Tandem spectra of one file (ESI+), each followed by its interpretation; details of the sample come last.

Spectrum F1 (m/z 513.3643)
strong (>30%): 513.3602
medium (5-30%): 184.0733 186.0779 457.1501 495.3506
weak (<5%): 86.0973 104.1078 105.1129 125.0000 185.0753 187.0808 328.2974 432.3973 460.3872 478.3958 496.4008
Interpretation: Fragments with one fitting formula: 104.1078 C5H14NO+, 86.0973 C5H12N+. Retention time: 123 s.

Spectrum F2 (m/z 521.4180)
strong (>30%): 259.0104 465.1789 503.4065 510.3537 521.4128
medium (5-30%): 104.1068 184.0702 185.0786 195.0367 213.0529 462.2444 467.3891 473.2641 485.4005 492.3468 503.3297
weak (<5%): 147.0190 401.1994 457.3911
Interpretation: Best ion formula, uncertain: C32H57O5+. A better scan would help confirm this. Much of the strong signal is not assigned to this ion. Retention time: 124 s.

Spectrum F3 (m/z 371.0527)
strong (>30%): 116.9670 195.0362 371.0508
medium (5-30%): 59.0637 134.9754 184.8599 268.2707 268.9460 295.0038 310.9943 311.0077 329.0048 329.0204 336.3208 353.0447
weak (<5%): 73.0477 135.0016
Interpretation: Reads as metal adduct ion. A better scan would help confirm this. Retention time: 125 s.

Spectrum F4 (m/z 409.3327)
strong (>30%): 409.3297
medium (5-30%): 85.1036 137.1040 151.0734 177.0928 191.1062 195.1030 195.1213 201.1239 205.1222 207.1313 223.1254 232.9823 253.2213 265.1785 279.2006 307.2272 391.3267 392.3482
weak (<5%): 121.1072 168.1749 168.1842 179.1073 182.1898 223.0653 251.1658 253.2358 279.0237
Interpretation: Best ion formula, uncertain: C25H45O4+. A better scan would help confirm this. Retention time: 125 s.

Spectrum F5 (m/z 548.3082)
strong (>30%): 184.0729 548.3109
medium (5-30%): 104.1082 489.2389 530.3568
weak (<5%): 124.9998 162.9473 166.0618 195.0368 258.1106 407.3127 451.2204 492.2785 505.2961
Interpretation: Precursor loses C3H9N to 489.2389. Fragments with one fitting formula: 104.1082 C5H14NO+. Retention time: 126 s.

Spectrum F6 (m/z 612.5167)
strong (>30%): 559.4719 [C36H63O4+ (2 H2O + NH3 lost)] 577.4800 [C36H65O5+ (H2O + NH3 lost)] 595.4919 [C36H67O6+ (NH3 lost)]
medium (5-30%): 279.2321 [C18H31O2+] 391.3599 [C26H47O2+] 405.3699 435.3485 541.4568 612.5227 [precursor]
Interpretation: C36H70NO6+; most likely C36H66O6 as [M+NH4]+. No structure assigned. Retention time: 126 s.

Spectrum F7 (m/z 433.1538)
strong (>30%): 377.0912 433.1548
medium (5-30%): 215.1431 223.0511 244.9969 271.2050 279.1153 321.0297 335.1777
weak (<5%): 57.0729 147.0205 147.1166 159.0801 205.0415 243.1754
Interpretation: Precursor loses C4H8 to 377.0912, H3PO4 to 335.1777. Fragments with one fitting formula: 147.1166 C11H15+. Retention time: 130 s.

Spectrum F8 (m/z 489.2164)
strong (>30%): 321.0288 [C11H15O7P2+] 377.0914 [C15H23O7P2+] 433.1540 [C19H31O7P2+ (C4H8 lost)] 489.2142 [precursor]
medium (5-30%): 147.0209 [C5H8O3P+]
Interpretation: Best ion formula, uncertain: C23H39O7P2+. This ion alone may not settle the call. Retention time: 130 s.

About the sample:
Organism: Homo sapiens
Study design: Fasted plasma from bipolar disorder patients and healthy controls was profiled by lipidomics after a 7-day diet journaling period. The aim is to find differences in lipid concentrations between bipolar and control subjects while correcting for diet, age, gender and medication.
This injection: clinical group: bipolar disorder (type I); method: positive mode QTOF; material: fasted plasma
Title: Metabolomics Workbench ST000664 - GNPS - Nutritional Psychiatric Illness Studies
